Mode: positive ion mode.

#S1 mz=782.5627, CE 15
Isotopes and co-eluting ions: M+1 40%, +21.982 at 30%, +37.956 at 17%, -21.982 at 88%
strong (>30%): 184.073 782.565 [C42H82NNaO8P+ precursor]
medium (5-30%): 86.097 [C5H12N+] 599.499 185.077
weak (<5%): 124.999 723.486 724.498 577.516 146.981 599.486
Interpretation: Ion formula probably C42H82NNaO8P+. Retention 12.7 min.

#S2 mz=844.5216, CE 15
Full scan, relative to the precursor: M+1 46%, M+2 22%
strong (>30%): 844.522 [C46H80KNO8P+ precursor] 785.448 [C43H71KO8P+] 786.453
medium (5-30%): 787.443 661.460 662.465
weak (<5%): 787.456 661.448 162.953 828.545 86.095 55.891 624.494 788.451 236.185 782.567 740.053 829.541 358.401 654.836 162.959 624.504 481.420
Interpretation: Probably PC 38:6, C46H80NO8P, as [M+K]+. Another ion of the same compound would help confirm this. Retention 13.0 min.

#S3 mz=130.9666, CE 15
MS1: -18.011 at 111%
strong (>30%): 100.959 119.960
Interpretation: Likely inorganic or metal-containing ion. This scan alone may not settle the call. Retention 14.0 min.

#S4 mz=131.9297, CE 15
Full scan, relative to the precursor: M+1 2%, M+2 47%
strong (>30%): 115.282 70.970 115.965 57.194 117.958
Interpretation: Likely inorganic or metal-containing ion. This scan alone may not settle the call. Retention 13.8 min.

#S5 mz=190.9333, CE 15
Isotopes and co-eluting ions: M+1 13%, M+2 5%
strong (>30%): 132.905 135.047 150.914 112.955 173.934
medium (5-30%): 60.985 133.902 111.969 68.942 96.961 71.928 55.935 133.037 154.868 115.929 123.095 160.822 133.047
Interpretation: Likely inorganic or metal-containing ion. This scan alone may not settle the call. Retention 13.9 min.

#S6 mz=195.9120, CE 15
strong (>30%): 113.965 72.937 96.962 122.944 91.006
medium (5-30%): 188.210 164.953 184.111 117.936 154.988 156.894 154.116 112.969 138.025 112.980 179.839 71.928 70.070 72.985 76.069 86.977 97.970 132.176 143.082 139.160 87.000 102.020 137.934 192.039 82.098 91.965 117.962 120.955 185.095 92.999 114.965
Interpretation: Likely inorganic or metal-containing ion. This scan alone may not settle the call. Retention 13.8 min.

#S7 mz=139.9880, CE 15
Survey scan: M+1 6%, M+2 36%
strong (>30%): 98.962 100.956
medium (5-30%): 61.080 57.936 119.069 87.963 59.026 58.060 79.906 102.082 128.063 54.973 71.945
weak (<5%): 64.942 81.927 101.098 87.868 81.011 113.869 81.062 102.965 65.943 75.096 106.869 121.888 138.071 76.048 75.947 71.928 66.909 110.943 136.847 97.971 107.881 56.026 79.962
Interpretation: Likely inorganic or metal-containing ion. This scan alone may not settle the call. Retention 13.5 min.

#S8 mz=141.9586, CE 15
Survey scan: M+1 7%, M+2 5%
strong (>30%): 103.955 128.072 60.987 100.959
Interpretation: Likely inorganic or metal-containing ion. This scan alone may not settle the call. Retention 13.7 min.

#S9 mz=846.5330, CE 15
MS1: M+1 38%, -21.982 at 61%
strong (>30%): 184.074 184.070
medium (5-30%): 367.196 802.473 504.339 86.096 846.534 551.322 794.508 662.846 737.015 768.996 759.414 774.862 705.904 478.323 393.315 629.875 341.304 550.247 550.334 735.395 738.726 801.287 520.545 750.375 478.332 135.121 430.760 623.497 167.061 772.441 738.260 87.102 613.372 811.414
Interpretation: No confident match or formula. Retention 13.5 min.

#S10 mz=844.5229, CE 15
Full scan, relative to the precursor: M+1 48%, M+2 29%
strong (>30%): 844.522 [C46H80KNO8P+ precursor] 785.449 [C43H71KO8P+]
medium (5-30%): 786.449 787.459 [C42H71KNO8P+•] 778.534 661.458
weak (<5%): 662.460 788.460 623.500 663.473 595.465 162.955 778.547 788.478 86.096 184.073
Interpretation: Probably PC 38:6, C46H80NO8P, as [M+K]+. Another ion of the same compound would help confirm this. Retention 13.4 min.

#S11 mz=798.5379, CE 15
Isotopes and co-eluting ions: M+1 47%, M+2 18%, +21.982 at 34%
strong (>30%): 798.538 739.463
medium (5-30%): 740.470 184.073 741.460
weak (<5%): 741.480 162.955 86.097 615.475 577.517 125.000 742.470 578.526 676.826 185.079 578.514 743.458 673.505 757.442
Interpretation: Ion formula probably C42H82KNO8P+. Another ion of the same compound would help confirm this. Retention 13.4 min.

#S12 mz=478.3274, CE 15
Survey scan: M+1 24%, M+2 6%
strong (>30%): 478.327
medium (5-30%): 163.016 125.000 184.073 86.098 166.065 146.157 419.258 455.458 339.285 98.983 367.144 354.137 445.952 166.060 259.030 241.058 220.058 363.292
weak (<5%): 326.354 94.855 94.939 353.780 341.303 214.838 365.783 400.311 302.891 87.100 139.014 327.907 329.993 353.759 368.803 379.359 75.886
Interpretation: Ion formula probably C24H49NO6P+. Retention 13.6 min.

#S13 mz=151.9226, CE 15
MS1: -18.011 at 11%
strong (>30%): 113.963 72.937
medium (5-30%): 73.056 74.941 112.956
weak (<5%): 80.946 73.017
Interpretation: Likely inorganic or metal-containing ion. Retention 13.9 min.

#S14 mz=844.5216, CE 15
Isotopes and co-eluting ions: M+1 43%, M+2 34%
strong (>30%): 844.524 [C46H80KNO8P+ precursor] 785.451 [C43H71KO8P+] 184.073 844.511 786.444 [C42H70KNO8P+]
medium (5-30%): 661.456 786.477 662.454 505.181 505.931 661.478 367.281 426.984 307.778 591.431 [C34H65KO3P+] 725.657 798.486 [C44H74KNO7P+] 787.452 [C42H71KNO8P+•] 784.441 [C43H70KO8P+•] 300.247 788.463 [C42H72KNO8P+] 825.583 708.070 143.088 786.493 [C44H76KO7P+•] 550.500 623.522 627.904 782.387
weak (<5%): 785.429 607.818 783.442 817.813 737.423 535.426 598.783
Interpretation: A weak lead: PC 38:6, C46H80NO8P, [M+K]+. Another ion of the same compound would help confirm this. Retention 12.4 min.

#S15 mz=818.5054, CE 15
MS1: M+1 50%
strong (>30%): 818.507 [C44H78KNO8P+ precursor] 759.430 760.434 [C40H68KNO8P+]
medium (5-30%): 184.073 761.453 [C41H71KO8P+] 762.448 [C40H70KNO8P+] 802.538 162.955 [C2H5KO4P+]
weak (<5%): 635.446 638.448 86.095 636.439 762.036 671.515 [C42H72O4P+] 530.326 380.818 761.430 314.347 762.458 743.447 800.582 146.983 787.478 637.442 759.464 598.484 637.471 752.509 314.277 761.529 635.427 711.878 796.424 313.268 596.548 417.767
Interpretation: Ion formula C44H78KNO8P+; adduct and structure open. Another ion of the same compound would help confirm this. Retention 12.6 min.

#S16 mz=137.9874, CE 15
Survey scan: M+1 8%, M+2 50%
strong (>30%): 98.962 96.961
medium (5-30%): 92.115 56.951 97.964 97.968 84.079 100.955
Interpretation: Likely inorganic or metal-containing ion. This scan alone may not settle the call. Retention 13.7 min.

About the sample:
Acquired on: Waters SYNAPT G2-S
